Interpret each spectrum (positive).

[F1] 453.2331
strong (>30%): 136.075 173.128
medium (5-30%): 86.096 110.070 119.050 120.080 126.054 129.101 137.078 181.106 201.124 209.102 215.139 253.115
[M+H]+ of C21H32N4O7; a weak lead is CC(C)CC(NC(=O)C(N)CO)C(=O)NC(Cc1ccc(O)cc1)C(=O)NC(C)C(=O)O or something close to it. Estimated probability 0.52. RT 3.1 min.
Possible structures for C21H32N4O7 [M+H]+ (probability): 0.16 CC(C)CC(NC(=O)C(N)CO)C(=O)NC(Cc1ccc(O)cc1)C(=O)NC(C)C(=O)O; 0.04 CCC(C)C(NC(=O)C(N)CO)C(=O)NC(Cc1ccc(O)cc1)C(=O)NC(C)C(=O)O (in silico); 0.80 not listed

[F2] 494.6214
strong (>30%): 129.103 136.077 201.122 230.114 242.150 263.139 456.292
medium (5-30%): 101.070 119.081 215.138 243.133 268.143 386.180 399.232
By mass alone: 119.081 C4H11N2O2+, 101.070 C4H9N2O+. RT 3.1 min.

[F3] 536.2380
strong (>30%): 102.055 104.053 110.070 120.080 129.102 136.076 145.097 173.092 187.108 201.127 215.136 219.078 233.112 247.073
By mass alone: 129.102 C6H13N2O+, 102.055 C4H8NO2+. RT 3.1 min.

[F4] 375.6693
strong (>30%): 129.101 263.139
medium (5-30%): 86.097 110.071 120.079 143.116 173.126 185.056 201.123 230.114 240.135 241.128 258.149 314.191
By mass alone: 129.101 C6H13N2O+, 110.071 C5H8N3+. Commonly read as 110.071 (histidine immonium), though other structures fit. RT 3.1 min.

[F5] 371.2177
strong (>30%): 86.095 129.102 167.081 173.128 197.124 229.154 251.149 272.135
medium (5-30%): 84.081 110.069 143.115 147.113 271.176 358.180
By mass alone: 173.128 C8H17N2O2+, 167.081 C8H11N2O2+, 129.102 C6H13N2O+. RT 3.1 min.

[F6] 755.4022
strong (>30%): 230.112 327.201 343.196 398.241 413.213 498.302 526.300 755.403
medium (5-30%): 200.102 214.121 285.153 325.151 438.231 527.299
Unknown. RT 3.1 min.

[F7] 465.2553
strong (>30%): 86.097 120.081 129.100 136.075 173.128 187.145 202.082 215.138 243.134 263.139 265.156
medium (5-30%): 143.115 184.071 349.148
By mass alone: 173.128 C8H17N2O2+, 136.075 C8H10NO+, 120.081 C8H10N+. Commonly read as 136.075 (tyrosine immonium), 120.081 (phenylalanine immonium), though other structures fit. RT 3.1 min.

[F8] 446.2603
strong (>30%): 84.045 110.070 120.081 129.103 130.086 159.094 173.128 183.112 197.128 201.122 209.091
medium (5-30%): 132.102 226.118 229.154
By mass alone: 132.102 C6H14NO2+, 130.086 C6H12NO2+, 120.081 C8H10N+. Commonly read as 120.081 (phenylalanine immonium), though other structures fit. RT 3.1 min.

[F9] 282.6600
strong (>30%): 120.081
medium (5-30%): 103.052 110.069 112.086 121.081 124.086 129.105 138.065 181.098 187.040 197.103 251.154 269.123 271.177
No annotation. RT 3.1 min.

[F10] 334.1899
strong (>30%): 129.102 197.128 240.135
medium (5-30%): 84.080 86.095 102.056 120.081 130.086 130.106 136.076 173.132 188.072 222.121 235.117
By mass alone: 173.132 C13H17+, 136.076 C8H10NO+, 120.081 C8H10N+, 84.080 C5H10N+. Commonly read as 120.081 (phenylalanine immonium), 84.080 (lysine or pipecolate immonium), though other structures fit. RT 3.2 min.

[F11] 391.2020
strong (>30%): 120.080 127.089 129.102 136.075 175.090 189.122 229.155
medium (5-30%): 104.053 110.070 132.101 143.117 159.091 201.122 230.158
By mass alone: 143.117 C7H15N2O+, 136.075 C8H10NO+, 129.102 C6H13N2O+, 120.080 C8H10N+. Commonly read as 136.075 (tyrosine immonium), 120.080 (phenylalanine immonium), though other structures fit. RT 3.2 min.

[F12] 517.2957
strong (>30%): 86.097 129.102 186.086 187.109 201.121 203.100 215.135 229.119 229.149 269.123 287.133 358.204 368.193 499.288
Ion C22H41N6O8+, likely [M+H]+ of C22H40N6O8; structure open. A better scan would help confirm this. Estimated probability 0.72. RT 3.2 min.

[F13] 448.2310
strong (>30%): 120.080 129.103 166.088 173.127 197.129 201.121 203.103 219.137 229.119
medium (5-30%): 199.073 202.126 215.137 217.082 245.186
By mass alone: 173.127 C8H17N2O2+, 120.080 C8H10N+. Commonly read as 120.080 (phenylalanine immonium), though other structures fit. RT 3.2 min.

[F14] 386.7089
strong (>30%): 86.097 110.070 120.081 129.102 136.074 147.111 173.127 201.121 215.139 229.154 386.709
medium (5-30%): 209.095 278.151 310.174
By mass alone: 129.102 C6H13N2O+, 120.081 C8H10N+, 86.097 C5H12N+. Commonly read as 120.081 (phenylalanine immonium), 86.097 (leucine or isoleucine immonium), though other structures fit. RT 3.2 min.

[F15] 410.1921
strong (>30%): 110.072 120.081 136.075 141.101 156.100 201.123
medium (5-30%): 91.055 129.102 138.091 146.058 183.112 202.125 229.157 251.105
Ion C19H28N3O7+, likely [M+H]+ of C19H27N3O7; structure open. Class: Polypeptides. Estimated probability 0.89. RT 3.2 min.
Possible structures for C19H27N3O7 [M+H]+ (probability): 0.30 Asp-Leu-Tyr, CC(C)CC(NC(=O)C(N)CC(=O)O)C(=O)NC(Cc1ccc(O)cc1)C(=O)O; 0.07 Asp-Ile-Tyr, CCC(C)C(NC(=O)C(N)CC(=O)O)C(=O)NC(Cc1ccc(O)cc1)C(=O)O; 0.63 not listed

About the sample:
Source: Homo sapiens
Acquired on: maXis
Extract: ethyl acetate and methanol
Method: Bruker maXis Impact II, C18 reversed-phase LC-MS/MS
Material: sputum
Clinical group: cystic fibrosis
Data set: Longitudinal CF Sputum Samples
